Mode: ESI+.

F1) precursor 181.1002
- 96.995 (rel. 110)
- 111.968 (rel. 22)
- 120.048 (rel. 91) = C4H10NOS+ (loss of C2H7NO)
- 138.058 (rel. 46) = C4H12NO2S+ (loss of C2H5N)
- 145.079 (rel. 218) = C6H13N2S+ (loss of 2 H2O)
- 146.063 (rel. 999) = C6H12NOS+ (loss of H2O + NH3)
- 163.089 (rel. 52) = C6H15N2OS+ (loss of H2O)
- 164.074 (rel. 765) = C6H14NO2S+ (loss of NH3)
- 181.100 (rel. 190) = C6H17N2O2S+ precursor
Annotation: C6H17N2O2S+; most likely C6H16N2O2S as [M+H]+. No structure assigned. Elutes at 0.6 min.

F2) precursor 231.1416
- 81.070 (rel. 145) = C6H9+
- 93.070 (rel. 98) = C7H9+
- 107.085 (rel. 913) = C8H11+
- 109.065 (rel. 92) = C7H9O+
- 109.101 (rel. 999) = C8H13+
- 111.080 (rel. 54) = C7H11O+
- 137.060 (rel. 191)
- 151.112 (rel. 434) = C10H15O+ (loss of C2H8OS)
- 169.086 (rel. 53)
- 231.141 (rel. 462) = C12H23O2S+ precursor
Annotation: The ion is C12H23O2S+. A better scan would help confirm this. Elutes at 0.7 min.

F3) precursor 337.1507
- 115.050 (rel. 44) = C4H7N2O2+
- 120.081 (rel. 876) = C8H10N+
- 128.143 (rel. 999)
- 133.061 (rel. 36)
- 166.086 (rel. 65) = C9H12NO2+
- 174.185 (rel. 69)
- 177.102 (rel. 214) = C10H13N2O+
- 205.097 (rel. 61) = C11H13N2O2+
- 223.108 (rel. 113) = C11H15N2O3+
- 319.134 (rel. 38)
Annotation: C15H21N4O5+; most likely C15H20N4O5 as [M+H]+. No structure assigned. Likely class: Polypeptides. Elutes at 0.7 min.
Structure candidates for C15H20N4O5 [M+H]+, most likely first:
  NCC(=O)NCC(=O)NCC(=O)NC(Cc1ccccc1)C(=O)O (in silico) 0.22
  something else 0.78

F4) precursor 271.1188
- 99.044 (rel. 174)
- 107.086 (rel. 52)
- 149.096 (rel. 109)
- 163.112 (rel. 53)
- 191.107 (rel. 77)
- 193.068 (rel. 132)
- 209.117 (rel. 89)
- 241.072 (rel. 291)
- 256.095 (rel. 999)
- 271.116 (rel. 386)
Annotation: Low-mass fragments fit 163.112 C11H15O+, 149.096 C10H13O+, 107.086 C8H11+, 99.044 C5H7O2+. Tentative formulas, best first: C14H15N4O2+ (score 0.49, explains 85%). Elutes at 0.7 min.

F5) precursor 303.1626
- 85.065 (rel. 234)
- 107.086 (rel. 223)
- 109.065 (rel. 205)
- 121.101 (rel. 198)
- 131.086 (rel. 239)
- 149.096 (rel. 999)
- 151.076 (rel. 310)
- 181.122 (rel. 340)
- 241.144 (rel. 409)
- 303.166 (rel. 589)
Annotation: Low-mass fragments fit 131.086 C10H11+, 121.101 C9H13+, 109.065 C7H9O+, 107.086 C8H11+, 85.065 C5H9O+. Elutes at 0.7 min.

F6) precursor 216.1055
- 81.070 (rel. 35)
- 84.045 (rel. 39)
- 94.065 (rel. 60) = C6H8N+
- 97.089 (rel. 57)
- 112.076 (rel. 301) = C6H10NO+
- 113.084 (rel. 46)
- 114.091 (rel. 56) = C6H12NO+
- 136.112 (rel. 42) = C9H14N+ (loss of CH4O2S)
- 154.123 (rel. 999) = C9H16NO+ (loss of CH2OS)
- 216.105 (rel. 62) = C10H18NO2S+ precursor
Annotation: C10H18NO2S+; most likely C10H17NO2S as [M+H]+. No structure assigned. Elutes at 0.9 min.

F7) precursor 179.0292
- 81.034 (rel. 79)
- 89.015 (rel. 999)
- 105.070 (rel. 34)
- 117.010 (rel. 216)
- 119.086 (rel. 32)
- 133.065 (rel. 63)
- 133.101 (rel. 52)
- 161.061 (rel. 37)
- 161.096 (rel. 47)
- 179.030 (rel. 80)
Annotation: Tentative formulas, best first: C6H12O2PS+ (score 0.23, explains 50%). Elutes at 0.9 min.

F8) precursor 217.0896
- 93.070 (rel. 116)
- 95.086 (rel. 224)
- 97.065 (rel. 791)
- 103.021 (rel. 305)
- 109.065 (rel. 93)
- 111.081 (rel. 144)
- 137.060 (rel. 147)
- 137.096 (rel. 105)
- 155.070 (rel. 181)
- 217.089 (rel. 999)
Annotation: Tentative formulas, best first: C10H17O3S+ (score 0.71, explains 94%). If C10H17O3S+: fragment formulas: 155.070 C8H11O3+, 137.096 C9H13O+, 137.060 C8H9O2+, 111.081 C7H11O+, 109.065 C7H9O+, 103.021 C4H7OS+, 97.065 C6H9O+, 95.086 C7H11+, 93.070 C7H9+. Elutes at 1.0 min.

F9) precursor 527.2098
- 117.066 (rel. 105) = C4H9N2O2+
- 133.061 (rel. 188) = C4H9N2O3+
- 136.076 (rel. 999) = C8H10NO+
- 145.061 (rel. 334) = C5H9N2O3+
- 184.072 (rel. 89) = C7H10N3O3+
- 202.083 (rel. 108) = C7H12N3O4+
- 223.108 (rel. 674) = C11H15N2O3+
- 251.103 (rel. 190)
- 259.104 (rel. 226) = C9H15N4O5+
- 308.124 (rel. 110) = C14H18N3O5+
Annotation: Tentative composition C21H31N6O10+. Elutes at 1.0 min.

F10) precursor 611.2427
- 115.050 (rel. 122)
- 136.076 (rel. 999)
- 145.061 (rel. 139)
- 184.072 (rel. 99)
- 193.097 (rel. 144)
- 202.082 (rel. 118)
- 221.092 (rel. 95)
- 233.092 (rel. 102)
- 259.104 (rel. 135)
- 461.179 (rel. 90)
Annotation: Low-mass fragments fit 145.061 C5H9N2O3+, 136.076 C8H10NO+, 115.050 C4H7N2O2+. Often a marker: 136.076 (tyrosine immonium); isomers are possible. Elutes at 1.0 min.

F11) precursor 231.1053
- 81.070 (rel. 53) = C6H9+
- 93.070 (rel. 73) = C7H9+
- 107.086 (rel. 999) = C8H11+
- 109.065 (rel. 67) = C7H9O+
- 109.101 (rel. 631) = C8H13+
- 111.080 (rel. 80) = C7H11O+
- 151.112 (rel. 415) = C10H15O+ (loss of CH4O2S)
- 169.086 (rel. 74) = C9H13O3+ (loss of C2H6S)
- 169.122 (rel. 84) = C10H17O2+ (loss of CH2OS)
- 231.105 (rel. 49) = C11H19O3S+ precursor
Annotation: Tentative composition C11H19O3S+. Elutes at 1.1 min.

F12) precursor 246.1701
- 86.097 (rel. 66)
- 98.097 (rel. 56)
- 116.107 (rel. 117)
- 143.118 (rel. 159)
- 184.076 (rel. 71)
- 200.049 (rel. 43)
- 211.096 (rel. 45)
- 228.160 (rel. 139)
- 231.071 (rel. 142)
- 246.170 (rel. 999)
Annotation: Losses from the precursor: H2O to 228.160. Low-mass fragments fit 116.107 C6H14NO+, 98.097 C6H12N+, 86.097 C5H12N+. Elutes at 1.3 min.

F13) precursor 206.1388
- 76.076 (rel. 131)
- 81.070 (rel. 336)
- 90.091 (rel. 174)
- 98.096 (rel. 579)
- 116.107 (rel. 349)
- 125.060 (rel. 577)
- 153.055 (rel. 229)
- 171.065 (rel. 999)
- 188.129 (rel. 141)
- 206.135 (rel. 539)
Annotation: Losses from the precursor: H2O to 188.129. Low-mass fragments fit 116.107 C6H14NO+, 98.096 C6H12N+, 90.091 C4H12NO+, 76.076 C3H10NO+. Elutes at 1.3 min.

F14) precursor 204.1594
- 87.044 (rel. 235) = C4H7O2+
- 112.076 (rel. 98) = C6H10NO+ (loss of C4H12O2)
- 118.123 (rel. 298) = C6H16NO+ (loss of C4H6O2)
- 126.091 (rel. 69) = C7H12NO+ (loss of C3H10O2)
- 141.091 (rel. 156) = C8H13O2+ (loss of C2H9NO)
- 169.086 (rel. 140)
- 172.133 (rel. 158) = C9H18NO2+ (loss of CH4O)
- 186.149 (rel. 93) = C10H20NO2+ (loss of H2O)
- 187.096 (rel. 72)
- 204.159 (rel. 999) = C10H22NO3+ precursor
Annotation: C10H22NO3+; most likely C10H21NO3 as [M+H]+. No structure assigned. Elutes at 1.3 min.

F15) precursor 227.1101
- 95.086 (rel. 283) = C7H11+
- 100.112 (rel. 999)
- 109.065 (rel. 255) = C7H9O+
- 119.086 (rel. 208) = C9H11+
- 123.081 (rel. 475) = C8H11O+
- 137.096 (rel. 433) = C9H13O+ (loss of C3H6OS)
- 165.055 (rel. 208)
- 165.091 (rel. 739) = C10H13O2+ (loss of C2H6S)
- 209.165 (rel. 354)
- 227.109 (rel. 774) = C12H19O2S+ precursor
Annotation: Tentative composition C12H19O2S+. Elutes at 1.3 min.

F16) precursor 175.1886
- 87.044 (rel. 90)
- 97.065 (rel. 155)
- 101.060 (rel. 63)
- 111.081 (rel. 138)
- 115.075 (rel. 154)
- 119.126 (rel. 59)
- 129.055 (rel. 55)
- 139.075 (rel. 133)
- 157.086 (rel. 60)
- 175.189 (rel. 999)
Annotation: Tentative composition C10H24NO+. What was isolated is the M+1 isotope of that ion. Elutes at 1.4 min.

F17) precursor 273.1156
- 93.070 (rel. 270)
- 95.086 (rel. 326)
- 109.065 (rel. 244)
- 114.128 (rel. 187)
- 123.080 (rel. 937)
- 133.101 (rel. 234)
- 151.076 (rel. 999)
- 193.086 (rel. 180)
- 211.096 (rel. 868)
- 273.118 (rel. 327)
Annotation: Low-mass fragments fit 151.076 C9H11O2+, 133.101 C10H13+, 123.080 C8H11O+, 109.065 C7H9O+, 95.086 C7H11+, 93.070 C7H9+. Elutes at 1.4 min.

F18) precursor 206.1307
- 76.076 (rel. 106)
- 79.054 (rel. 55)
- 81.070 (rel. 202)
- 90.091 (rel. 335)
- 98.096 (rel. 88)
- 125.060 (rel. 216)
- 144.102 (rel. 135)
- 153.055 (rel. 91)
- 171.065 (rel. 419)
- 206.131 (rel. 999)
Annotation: Low-mass fragments fit 98.096 C6H12N+, 90.091 C4H12NO+, 81.070 C6H9+, 79.054 C6H7+, 76.076 C3H10NO+. Elutes at 1.6 min.

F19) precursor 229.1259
- 79.054 (rel. 144) = C6H7+
- 81.070 (rel. 161) = C6H9+
- 107.086 (rel. 999) = C8H11+
- 109.065 (rel. 759) = C7H9O+
- 121.101 (rel. 104) = C9H13+
- 125.096 (rel. 283) = C8H13O+
- 131.086 (rel. 347) = C10H11+ (loss of C2H10O2S)
- 149.096 (rel. 805) = C10H13O+ (loss of C2H8OS)
- 167.107 (rel. 649) = C10H15O2+ (loss of C2H6S)
- 229.126 (rel. 247) = C12H21O2S+ precursor
Annotation: Tentative composition C12H21O2S+. Elutes at 1.7 min.

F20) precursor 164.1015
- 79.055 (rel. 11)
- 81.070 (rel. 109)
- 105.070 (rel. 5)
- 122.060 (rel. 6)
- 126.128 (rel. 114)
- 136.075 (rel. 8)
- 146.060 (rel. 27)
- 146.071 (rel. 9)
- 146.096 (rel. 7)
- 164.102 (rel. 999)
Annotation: Unknown. Elutes at 1.8 min.

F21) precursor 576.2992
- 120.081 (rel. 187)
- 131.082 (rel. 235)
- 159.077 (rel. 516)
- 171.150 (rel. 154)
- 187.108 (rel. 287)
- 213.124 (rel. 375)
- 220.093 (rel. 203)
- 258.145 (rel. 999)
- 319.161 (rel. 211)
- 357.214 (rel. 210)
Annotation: Low-mass fragments fit 171.150 C9H19N2O+, 159.077 C6H11N2O3+, 131.082 C5H11N2O2+, 120.081 C8H10N+. Often a marker: 120.081 (phenylalanine immonium); isomers are possible. Elutes at 1.9 min.

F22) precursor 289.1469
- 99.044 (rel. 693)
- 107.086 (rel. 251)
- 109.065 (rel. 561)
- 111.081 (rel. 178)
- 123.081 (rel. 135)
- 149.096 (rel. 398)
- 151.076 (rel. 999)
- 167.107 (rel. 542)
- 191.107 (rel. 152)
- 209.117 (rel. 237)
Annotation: Tentative formulas, best first: C14H25O4S+ (score 0.80, explains 94%). If right, neutral C14H24O4S, [M+H]+. If C14H25O4S+: fragment formulas: 209.117 C12H17O3+, 191.107 C12H15O2+, 167.107 C10H15O2+, 151.076 C9H11O2+, 149.096 C10H13O+, 123.081 C8H11O+, 111.081 C7H11O+, 109.065 C7H9O+, 107.086 C8H11+, 99.044 C5H7O2+. Elutes at 2.1 min.

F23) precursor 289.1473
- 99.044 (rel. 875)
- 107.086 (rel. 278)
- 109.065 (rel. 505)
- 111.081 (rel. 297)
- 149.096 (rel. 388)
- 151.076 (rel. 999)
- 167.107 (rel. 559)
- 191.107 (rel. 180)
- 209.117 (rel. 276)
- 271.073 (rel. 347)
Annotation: Tentative formulas, best first: C14H25O4S+ (score 0.79, explains 87%). If right, neutral C14H24O4S, [M+H]+. If C14H25O4S+: peaks explained: 209.117 C12H17O3+, 191.107 C12H15O2+, 167.107 C10H15O2+, 151.076 C9H11O2+, 149.096 C10H13O+, 111.081 C7H11O+, 109.065 C7H9O+, 107.086 C8H11+, 99.044 C5H7O2+. Elutes at 2.6 min.

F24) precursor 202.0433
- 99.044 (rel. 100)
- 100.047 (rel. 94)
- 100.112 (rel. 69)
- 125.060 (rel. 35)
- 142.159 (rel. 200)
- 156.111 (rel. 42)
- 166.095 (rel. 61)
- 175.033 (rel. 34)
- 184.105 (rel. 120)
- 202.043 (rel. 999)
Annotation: Losses from the precursor: HCN to 175.033. Elutes at 3.1 min.

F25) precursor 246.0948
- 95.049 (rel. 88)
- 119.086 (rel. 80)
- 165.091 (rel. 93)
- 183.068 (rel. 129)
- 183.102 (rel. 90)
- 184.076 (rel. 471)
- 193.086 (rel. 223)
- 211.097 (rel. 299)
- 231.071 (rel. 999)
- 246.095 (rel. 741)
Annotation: Tentative formulas, best first: C14H16NOS+ (score 0.60, explains 55%). If C14H16NOS+: fragments: 184.076 C12H10NO+, 119.086 C9H11+, 95.049 C6H7O+. Elutes at 3.3 min.

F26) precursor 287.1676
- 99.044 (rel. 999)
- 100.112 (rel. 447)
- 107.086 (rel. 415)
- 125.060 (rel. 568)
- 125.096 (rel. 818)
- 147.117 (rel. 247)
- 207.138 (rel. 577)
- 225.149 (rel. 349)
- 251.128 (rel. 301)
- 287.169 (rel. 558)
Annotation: Low-mass fragments fit 125.096 C8H13O+, 125.060 C7H9O2+, 107.086 C8H11+, 100.112 C6H14N+, 99.044 C5H7O2+. Elutes at 3.6 min.

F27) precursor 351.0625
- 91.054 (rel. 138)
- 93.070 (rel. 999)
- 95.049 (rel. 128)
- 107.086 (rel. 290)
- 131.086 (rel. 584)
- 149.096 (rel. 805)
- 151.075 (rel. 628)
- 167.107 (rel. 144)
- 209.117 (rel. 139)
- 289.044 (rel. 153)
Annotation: Tentative formulas, best first: C16H16O7P+ (score 0.62, explains 78%). If right, neutral C16H15O7P, [M+H]+. If C16H16O7P+: fragment formulas: 151.075 C9H11O2+, 149.096 C10H13O+, 131.086 C10H11+, 107.086 C8H11+, 95.049 C6H7O+, 93.070 C7H9+, 91.054 C7H7+. Elutes at 3.7 min.

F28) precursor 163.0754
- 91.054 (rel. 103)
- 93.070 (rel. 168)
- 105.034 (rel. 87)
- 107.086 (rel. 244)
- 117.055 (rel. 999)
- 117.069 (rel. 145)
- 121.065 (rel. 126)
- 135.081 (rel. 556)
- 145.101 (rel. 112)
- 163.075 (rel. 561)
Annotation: The ion is C10H11O2+. Elutes at 3.8 min.

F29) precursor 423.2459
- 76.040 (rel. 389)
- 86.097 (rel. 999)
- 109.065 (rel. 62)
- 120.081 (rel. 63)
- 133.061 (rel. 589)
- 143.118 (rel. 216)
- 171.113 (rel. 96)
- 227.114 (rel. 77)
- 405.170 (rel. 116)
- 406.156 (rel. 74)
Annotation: Low-mass fragments fit 171.113 C8H15N2O2+, 143.118 C7H15N2O+, 120.081 C8H10N+, 109.065 C7H9O+, 86.097 C5H12N+, 76.040 C2H6NO2+. Often a marker: 86.097 (leucine or isoleucine immonium); isomers are possible. Elutes at 3.9 min.

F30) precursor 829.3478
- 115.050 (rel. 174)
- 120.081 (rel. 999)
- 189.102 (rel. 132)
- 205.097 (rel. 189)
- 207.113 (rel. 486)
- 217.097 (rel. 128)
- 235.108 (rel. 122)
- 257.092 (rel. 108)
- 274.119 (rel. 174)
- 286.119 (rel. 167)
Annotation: Low-mass fragments fit 120.081 C8H10N+, 115.050 C4H7N2O2+. Often a marker: 120.081 (phenylalanine immonium); isomers are possible. Elutes at 4.0 min.

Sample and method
Source given for the study: environmental samples
MS platform: Q Exactive
Study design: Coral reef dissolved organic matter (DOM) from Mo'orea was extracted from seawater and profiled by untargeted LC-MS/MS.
Material: seawater DOM (PPL extract)
Setting: coral reef, Mo'orea
Method: Q Exactive LC-MS/MS, PPL extract
Title: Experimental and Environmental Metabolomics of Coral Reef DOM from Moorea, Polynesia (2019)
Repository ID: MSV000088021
